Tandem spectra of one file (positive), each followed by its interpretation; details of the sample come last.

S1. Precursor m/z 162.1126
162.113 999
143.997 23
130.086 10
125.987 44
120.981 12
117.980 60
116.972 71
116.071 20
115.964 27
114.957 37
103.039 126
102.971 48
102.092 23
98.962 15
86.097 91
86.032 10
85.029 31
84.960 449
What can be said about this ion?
Composition C7H16NO3+; not identified further. Observed at 0.9 min.

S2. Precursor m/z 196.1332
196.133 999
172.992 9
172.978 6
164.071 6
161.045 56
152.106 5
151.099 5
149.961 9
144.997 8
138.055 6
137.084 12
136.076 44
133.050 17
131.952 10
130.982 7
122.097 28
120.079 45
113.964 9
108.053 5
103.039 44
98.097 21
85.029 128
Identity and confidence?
Ion formula probably C11H18NO2+. Observed at 0.8 min.
Annotated peaks: 85.029 C4H5O2+ | 98.097 C6H12N+ | 122.097 C8H12N+ | 136.076 C8H10NO+ | 138.055 C7H8NO2+ | 196.133 C11H18NO2+ precursor

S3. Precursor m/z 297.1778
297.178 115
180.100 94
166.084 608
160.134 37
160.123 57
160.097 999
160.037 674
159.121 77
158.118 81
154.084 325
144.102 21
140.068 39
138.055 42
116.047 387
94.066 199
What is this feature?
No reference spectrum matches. Formula: undetermined. Observed at 0.6 min.

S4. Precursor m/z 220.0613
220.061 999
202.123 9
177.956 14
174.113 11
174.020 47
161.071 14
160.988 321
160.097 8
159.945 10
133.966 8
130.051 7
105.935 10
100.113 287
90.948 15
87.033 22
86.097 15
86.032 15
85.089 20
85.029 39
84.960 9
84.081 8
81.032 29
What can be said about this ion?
Ion formula probably C6H15NNaO4S+. Another ion of the same compound would help confirm this. Observed at 0.6 min.
Annotated peaks: 81.032 C3H6NaO+ | 85.029 C4H5O2+ | 86.097 C5H12N+ | 100.113 C6H14N+ | 160.988 C3H6NaO4S+ | 174.020 C4H9NNaO3S+ | 220.061 C6H15NNaO4S+ precursor

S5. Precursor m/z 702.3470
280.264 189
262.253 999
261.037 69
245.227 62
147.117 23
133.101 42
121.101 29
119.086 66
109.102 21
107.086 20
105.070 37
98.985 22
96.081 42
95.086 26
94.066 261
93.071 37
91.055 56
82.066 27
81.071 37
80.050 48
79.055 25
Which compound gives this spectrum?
Ion formula probably C30H57NO15P+. Observed at 4.6 min.
Annotated peaks: 80.050 C5H6N+ | 91.055 C7H7+ | 94.066 C6H8N+ | 96.081 C6H10N+ | 119.086 C9H11+ | 133.101 C10H13+ | 245.227 C18H29+ | 261.037 C6H14O9P+ | 262.253 C18H32N+ | 280.264 C18H34NO+

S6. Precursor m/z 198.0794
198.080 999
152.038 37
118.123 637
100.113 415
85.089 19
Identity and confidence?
Ion formula probably C6H16NO4S+. Class: Organic sulfuric acids and derivatives. Observed at 0.6 min.
Chance of each structure for C6H16NO4S [M]+: CC(C[N+](C)(C)C)OS(=O)(=O)O (in silico) (0.21) | none of these (0.79)
Annotated peaks: 100.113 C6H14N+ | 118.123 C6H16NO+ | 152.038 C4H10NO3S+ | 198.080 C6H16NO4S+ precursor

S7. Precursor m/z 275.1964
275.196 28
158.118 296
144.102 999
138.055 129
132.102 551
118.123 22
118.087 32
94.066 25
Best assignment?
Ion formula probably C13H27N2O4+. Class: Carboxylic acids and derivatives. Observed at 0.6 min.
Annotated peaks: 132.102 C6H14NO2+ | 138.055 C7H8NO2+ | 144.102 C7H14NO2+ | 158.118 C8H16NO2+ | 275.196 C13H27N2O4+ precursor

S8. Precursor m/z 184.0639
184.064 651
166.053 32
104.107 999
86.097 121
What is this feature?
Ion formula probably C5H14NO4S+. Class: Organic sulfuric acids and derivatives. Observed at 0.6 min.
Chance of each structure for C5H13NO4S [M+H]+: choline sulfate, C[N+](C)(C)CCOS(=O)(=O)[O-] (0.27) | CCCNCCOS(=O)(=O)O (in silico) (0.09) | none of these (0.64)
Annotated peaks: 86.097 C5H12N+ | 104.107 C5H14NO+ | 184.064 C5H14NO4S+ precursor

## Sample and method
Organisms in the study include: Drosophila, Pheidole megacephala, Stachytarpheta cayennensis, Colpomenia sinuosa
Acquired on: Q Exactive
Latitude and longitude as deposited: 21.64 N, 158.07 W
Material: insect
Extract: methanol-water (4:1)
Method: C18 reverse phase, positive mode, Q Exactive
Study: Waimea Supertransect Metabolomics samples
